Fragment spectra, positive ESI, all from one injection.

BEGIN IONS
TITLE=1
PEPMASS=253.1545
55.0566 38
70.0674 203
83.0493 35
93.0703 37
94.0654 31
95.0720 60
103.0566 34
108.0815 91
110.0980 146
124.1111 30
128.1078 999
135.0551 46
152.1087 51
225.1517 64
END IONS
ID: Ion C13H21N2O3+, likely [M+H]+ of C13H20N2O3; structure open. Likely class: Carboxylic acids and derivatives. Confidence 0.83. Retention 8.8 min.
Assigned peaks: m/z 135.0551 C7H7N2O+; m/z 128.1078 C7H14NO+; m/z 108.0815 C7H10N+

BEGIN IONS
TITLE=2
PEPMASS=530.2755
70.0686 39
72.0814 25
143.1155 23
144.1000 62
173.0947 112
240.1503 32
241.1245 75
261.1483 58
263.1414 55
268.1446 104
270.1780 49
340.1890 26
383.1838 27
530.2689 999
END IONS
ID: Fragments with one fitting formula: 72.0814 C4H10N+. Retention 8.8 min.

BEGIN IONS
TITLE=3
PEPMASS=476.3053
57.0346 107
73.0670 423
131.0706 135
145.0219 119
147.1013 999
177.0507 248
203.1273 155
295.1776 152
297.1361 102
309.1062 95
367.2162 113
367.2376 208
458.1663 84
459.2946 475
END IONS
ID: Composition C20H46NO11+; not identified further. A better scan would help confirm this. Retention 8.8 min.

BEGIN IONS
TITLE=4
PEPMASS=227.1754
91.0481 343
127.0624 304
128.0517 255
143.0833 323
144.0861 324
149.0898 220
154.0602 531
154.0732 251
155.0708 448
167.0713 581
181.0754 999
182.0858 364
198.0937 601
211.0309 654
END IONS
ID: Tentative composition C12H23N2O2+. This spectrum alone may not be enough to confirm it. Some main peaks are unassigned, so the spectrum may be mixed. Retention 8.8 min.

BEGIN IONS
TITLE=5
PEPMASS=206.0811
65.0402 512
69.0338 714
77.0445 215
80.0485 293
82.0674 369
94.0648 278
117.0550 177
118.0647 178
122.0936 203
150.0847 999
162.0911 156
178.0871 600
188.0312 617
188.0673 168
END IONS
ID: Ion C11H12NO3+, likely [M+H]+ of C11H11NO3; structure open. Some main peaks are unassigned, so the spectrum may be mixed. Retention 8.8 min.

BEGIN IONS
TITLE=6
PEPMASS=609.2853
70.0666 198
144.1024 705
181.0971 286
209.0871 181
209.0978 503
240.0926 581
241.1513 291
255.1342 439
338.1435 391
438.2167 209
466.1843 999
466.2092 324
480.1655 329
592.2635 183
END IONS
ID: Neutral losses: NH3 to 592.2635. Retention 8.8 min.

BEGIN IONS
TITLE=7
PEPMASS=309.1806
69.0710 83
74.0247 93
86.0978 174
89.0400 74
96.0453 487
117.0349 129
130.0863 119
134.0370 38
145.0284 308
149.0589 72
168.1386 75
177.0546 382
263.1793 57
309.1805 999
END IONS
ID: Ion C16H25N2O4+, likely [M+H]+ of C16H24N2O4; structure open. Confidence 0.75. Retention 8.8 min.
Assigned peaks: m/z 309.1805 precursor; m/z 177.0546 C10H9O3+; m/z 168.1386 C10H18NO+; m/z 145.0284 C9H5O2+; m/z 130.0863 C6H12NO2+; m/z 117.0349 C8H5O+; m/z 96.0453 C5H6NO+; m/z 89.0400 C7H5+; m/z 86.0978 C5H12N+; m/z 74.0247 C2H4NO2+; m/z 69.0710 C5H9+

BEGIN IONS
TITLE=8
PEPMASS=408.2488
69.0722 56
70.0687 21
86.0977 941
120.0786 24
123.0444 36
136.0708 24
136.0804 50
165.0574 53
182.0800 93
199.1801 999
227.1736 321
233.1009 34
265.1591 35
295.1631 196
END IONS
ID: Tentatively Ile-Ile-Tyr, CCC(C)C(N)C(=O)NC(C(=O)NC(Cc1ccc(O)cc1)C(=O)O)C(C)CC or a related isomer (C21H33N3O5, [M+H]+). Likely class: Polypeptides. Confidence 0.53. Retention 8.8 min.
Assigned peaks: m/z 199.1801 C11H23N2O+; m/z 86.0977 C5H12N+
Chance of each structure for C21H33N3O5 [M+H]+: Ile-Ile-Tyr, CCC(C)C(N)C(=O)NC(C(=O)NC(Cc1ccc(O)cc1)C(=O)O)C(C)CC, p=0.11; Ile-Leu-Tyr, CCC(C)C(N)C(=O)NC(CC(C)C)C(=O)NC(Cc1ccc(O)cc1)C(=O)O, p=0.08; Leu-Leu-Tyr, CC(C)CC(N)C(=O)NC(CC(C)C)C(=O)NC(Cc1ccc(O)cc1)C(=O)O, p=0.06; Leu-Ile-Tyr, CCC(C)C(NC(=O)C(N)CC(C)C)C(=O)NC(Cc1ccc(O)cc1)C(=O)O, p=0.06; something else, p=0.69

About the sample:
Source given for the study: vinegar
Mass spectrometer: Agilent 5977B,  TripleTOF5600
Material: commercial vinegar
Data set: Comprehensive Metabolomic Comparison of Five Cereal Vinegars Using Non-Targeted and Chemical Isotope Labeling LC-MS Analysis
